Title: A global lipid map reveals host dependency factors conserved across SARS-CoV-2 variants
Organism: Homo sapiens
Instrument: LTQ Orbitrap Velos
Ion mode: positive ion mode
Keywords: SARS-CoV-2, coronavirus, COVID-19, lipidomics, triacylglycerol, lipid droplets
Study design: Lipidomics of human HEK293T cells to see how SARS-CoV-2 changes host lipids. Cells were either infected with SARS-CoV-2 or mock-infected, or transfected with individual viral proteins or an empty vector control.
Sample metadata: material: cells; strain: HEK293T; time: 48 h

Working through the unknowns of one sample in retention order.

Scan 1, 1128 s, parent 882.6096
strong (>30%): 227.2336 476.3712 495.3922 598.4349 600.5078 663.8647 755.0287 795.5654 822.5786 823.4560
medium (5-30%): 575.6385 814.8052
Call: Best ion formula, uncertain: C45H89NO13P+. Another ion of the same compound would help confirm this.

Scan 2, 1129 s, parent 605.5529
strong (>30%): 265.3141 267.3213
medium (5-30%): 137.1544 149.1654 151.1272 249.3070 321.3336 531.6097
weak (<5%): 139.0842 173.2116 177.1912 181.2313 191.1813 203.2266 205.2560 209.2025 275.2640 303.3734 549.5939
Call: The ion is C39H73O4+. This scan alone may not settle the call. Some main peaks are unassigned, so the spectrum may be mixed.

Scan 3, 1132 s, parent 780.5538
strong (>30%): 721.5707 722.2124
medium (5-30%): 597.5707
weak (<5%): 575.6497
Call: Best ion formula, uncertain: C42H80NNaO8P+. This scan alone may not settle the call. Some main peaks are unassigned, so the spectrum may be mixed.

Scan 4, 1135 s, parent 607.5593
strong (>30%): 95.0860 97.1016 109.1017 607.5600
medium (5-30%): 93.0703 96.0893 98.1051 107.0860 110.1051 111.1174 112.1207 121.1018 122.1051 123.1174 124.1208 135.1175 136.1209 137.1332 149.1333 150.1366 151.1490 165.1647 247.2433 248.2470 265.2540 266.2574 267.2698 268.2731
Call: Best ion formula, uncertain: C39H73O4+.

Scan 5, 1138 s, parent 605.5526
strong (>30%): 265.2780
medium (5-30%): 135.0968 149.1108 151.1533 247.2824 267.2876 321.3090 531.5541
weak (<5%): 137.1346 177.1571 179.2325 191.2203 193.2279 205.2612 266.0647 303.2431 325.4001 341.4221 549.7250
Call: The ion is C39H73O4+. This scan alone may not settle the call. Some main peaks are unassigned, so the spectrum may be mixed.

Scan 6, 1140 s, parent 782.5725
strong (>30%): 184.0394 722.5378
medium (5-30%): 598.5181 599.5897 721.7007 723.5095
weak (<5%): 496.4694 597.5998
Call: Tentatively the lipid PC 36:4 (C44H80NO8P, [M+H]+). Some main peaks are unassigned, so the spectrum may be mixed.

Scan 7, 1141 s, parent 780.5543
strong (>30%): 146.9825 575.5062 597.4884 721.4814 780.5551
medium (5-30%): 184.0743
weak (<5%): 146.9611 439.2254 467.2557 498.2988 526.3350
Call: Ion C42H80NNaO8P+, likely [M+Na]+ of C42H80NO8P; structure open. Estimated probability 0.83.
Peak formulas, by exact mass: 780.5551: precursor; 721.4814: C39H71NaO8P+; 575.5062: C37H67O4+; 146.9825: C2H5NaO4P+

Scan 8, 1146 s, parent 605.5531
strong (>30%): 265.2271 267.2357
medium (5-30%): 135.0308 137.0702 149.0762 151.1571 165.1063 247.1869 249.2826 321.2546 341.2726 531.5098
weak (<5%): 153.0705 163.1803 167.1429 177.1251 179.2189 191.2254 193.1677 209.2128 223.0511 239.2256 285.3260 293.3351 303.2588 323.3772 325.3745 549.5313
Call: Best ion formula, uncertain: C39H73O4+. This scan alone may not settle the call. Some main peaks are unassigned, so the spectrum may be mixed.

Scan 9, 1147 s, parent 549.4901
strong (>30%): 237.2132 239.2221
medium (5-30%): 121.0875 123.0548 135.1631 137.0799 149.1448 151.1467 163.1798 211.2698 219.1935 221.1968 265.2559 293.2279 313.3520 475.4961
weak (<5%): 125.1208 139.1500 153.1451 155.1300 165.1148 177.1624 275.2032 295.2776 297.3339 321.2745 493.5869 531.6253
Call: The ion is C35H65O4+. This scan alone may not settle the call. Some main peaks are unassigned, so the spectrum may be mixed.

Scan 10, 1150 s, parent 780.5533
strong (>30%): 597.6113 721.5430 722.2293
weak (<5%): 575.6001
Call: Best ion formula, uncertain: C42H80NNaO8P+. Estimated probability 0.54.

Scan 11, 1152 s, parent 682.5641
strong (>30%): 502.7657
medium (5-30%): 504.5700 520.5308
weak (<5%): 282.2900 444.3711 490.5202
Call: Reads as inorganic or metal-containing ion. This scan alone may not settle the call. Estimated probability 0.78.

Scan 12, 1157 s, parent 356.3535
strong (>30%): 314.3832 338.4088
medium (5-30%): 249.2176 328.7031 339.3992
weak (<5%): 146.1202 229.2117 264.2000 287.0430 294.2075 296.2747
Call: Best ion formula, uncertain: C22H46NO2+. Some main peaks are unassigned, so the spectrum may be mixed.

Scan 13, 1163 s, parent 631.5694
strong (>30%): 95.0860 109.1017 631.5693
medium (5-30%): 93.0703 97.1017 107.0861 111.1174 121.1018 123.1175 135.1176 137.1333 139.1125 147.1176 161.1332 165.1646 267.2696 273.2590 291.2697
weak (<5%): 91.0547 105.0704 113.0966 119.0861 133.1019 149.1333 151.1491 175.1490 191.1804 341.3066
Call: Best ion formula, uncertain: C41H75O4+.
Peak formulas, by exact mass: 631.5693: precursor; 341.3066: C21H41O3+; 291.2697: C20H35O+; 273.2590: C20H33+; 267.2696: C18H35O+; 191.1804: C14H23+; 175.1490: C13H19+; 165.1646: C12H21+; 161.1332: C12H17+; 151.1491: C11H19+; 149.1333: C11H17+; 147.1176: C11H15+; 139.1125: C9H15O+; 137.1333: C10H17+; 135.1176: C10H15+; 133.1019: C10H13+; 123.1175: C9H15+; 121.1018: C9H13+; 119.0861: C9H11+; 113.0966: C7H13O+; 111.1174: C8H15+; 109.1017: C8H13+; 107.0861: C8H11+; 105.0704: C8H9+; 97.1017: C7H13+; 95.0860: C7H11+; 93.0703: C7H9+; 91.0547: C7H7+

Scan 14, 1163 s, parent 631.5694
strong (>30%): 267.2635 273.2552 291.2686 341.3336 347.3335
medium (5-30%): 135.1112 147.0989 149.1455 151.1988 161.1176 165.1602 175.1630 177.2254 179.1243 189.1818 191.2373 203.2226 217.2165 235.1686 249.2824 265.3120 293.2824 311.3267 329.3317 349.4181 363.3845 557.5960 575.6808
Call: Best ion formula, uncertain: C41H75O4+.

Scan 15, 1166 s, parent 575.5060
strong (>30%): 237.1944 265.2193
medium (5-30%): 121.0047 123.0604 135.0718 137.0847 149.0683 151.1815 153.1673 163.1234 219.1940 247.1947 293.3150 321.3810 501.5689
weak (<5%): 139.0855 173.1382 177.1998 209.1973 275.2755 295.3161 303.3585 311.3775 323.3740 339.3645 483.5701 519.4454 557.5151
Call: Best ion formula, uncertain: C37H67O4+. This scan alone may not settle the call. Some main peaks are unassigned, so the spectrum may be mixed.

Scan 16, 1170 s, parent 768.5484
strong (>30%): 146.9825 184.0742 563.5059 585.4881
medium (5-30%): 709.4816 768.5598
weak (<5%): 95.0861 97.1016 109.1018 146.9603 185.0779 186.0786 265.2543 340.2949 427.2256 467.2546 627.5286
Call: Best ion formula, uncertain: C43H77NO8P+. The selected precursor is its M+2 isotope peak.

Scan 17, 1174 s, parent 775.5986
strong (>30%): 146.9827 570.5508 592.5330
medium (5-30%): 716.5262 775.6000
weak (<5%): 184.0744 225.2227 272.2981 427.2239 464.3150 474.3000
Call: Best ion formula, uncertain: C42H84N2O8P+. This scan alone may not settle the call. Estimated probability 0.74.
Peak formulas, by exact mass: 775.6000: precursor; 716.5262: C39H75NO8P+; 592.5330: C37H70NO4+; 474.3000: C24H45NO6P+

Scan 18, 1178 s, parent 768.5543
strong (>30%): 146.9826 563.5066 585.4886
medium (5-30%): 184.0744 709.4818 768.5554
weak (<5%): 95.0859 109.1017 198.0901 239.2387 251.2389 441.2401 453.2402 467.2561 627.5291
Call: Ion C41H80NNaO8P+, likely [M+Na]+ of C41H80NO8P; structure open. Class: Glycerophospholipids. Estimated probability 0.74.
Peak formulas, by exact mass: 768.5554: precursor; 709.4818: C38H71NaO8P+; 563.5066: C36H67O4+; 146.9826: C2H5NaO4P+

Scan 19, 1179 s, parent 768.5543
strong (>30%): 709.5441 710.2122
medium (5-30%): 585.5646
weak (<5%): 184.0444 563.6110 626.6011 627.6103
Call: Best ion formula, uncertain: C41H80NNaO8P+. This scan alone may not settle the call. Estimated probability 0.72.
Peak formulas, by exact mass: 585.5646: C40H73O2+
